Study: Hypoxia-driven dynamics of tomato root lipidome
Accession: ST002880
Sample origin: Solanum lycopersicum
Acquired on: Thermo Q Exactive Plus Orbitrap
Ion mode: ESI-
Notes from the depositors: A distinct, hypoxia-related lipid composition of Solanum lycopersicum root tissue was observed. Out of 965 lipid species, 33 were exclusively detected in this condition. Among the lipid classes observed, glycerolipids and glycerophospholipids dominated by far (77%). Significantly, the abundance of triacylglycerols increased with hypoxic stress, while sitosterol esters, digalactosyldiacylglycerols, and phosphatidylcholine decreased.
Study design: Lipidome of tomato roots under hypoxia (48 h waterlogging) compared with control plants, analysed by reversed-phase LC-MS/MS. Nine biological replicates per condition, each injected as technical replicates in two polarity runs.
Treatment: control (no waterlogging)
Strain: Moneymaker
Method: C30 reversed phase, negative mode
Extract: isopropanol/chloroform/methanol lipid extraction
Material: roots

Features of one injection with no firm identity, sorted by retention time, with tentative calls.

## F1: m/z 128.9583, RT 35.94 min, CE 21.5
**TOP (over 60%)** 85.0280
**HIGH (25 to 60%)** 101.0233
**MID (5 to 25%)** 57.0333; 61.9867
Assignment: Reads as inorganic or metal-containing ion. This scan alone may not settle the call. The spectrum may be mixed.

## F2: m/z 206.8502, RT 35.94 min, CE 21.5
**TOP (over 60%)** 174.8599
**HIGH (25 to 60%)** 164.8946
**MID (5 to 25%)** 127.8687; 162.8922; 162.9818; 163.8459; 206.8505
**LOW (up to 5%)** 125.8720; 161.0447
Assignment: Reads as inorganic or metal-containing ion. The spectrum may be mixed.

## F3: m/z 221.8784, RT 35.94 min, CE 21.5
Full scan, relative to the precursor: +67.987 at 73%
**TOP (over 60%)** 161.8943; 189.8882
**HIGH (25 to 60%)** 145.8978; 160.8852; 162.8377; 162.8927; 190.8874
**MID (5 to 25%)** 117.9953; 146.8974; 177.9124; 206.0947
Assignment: Reads as inorganic or metal-containing ion.

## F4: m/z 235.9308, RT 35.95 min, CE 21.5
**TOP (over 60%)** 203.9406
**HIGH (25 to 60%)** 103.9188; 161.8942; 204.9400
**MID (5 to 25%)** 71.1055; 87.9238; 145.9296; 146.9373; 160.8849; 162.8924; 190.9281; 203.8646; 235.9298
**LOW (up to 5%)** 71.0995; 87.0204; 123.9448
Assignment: Reads as inorganic or metal-containing ion. The spectrum may be mixed.

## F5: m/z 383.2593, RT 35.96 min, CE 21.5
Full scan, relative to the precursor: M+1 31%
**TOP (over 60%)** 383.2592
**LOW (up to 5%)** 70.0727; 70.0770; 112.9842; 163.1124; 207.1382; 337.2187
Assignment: Likely formula C25H36O3 ([M-H]-, ion C25H35O3-).

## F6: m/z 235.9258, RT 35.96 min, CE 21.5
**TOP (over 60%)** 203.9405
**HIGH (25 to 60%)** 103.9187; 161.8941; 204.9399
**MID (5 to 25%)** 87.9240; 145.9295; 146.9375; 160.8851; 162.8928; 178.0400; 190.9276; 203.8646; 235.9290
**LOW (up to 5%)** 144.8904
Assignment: Reads as inorganic or metal-containing ion.

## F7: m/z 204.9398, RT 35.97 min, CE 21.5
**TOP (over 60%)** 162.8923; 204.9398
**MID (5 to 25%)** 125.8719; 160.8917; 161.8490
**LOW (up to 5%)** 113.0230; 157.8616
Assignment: Reads as inorganic or metal-containing ion.

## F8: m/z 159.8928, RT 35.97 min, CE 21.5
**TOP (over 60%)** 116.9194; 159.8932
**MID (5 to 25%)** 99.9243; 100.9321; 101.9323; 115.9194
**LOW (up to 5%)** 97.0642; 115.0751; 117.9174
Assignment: Reads as inorganic or metal-containing ion. The spectrum may be mixed.
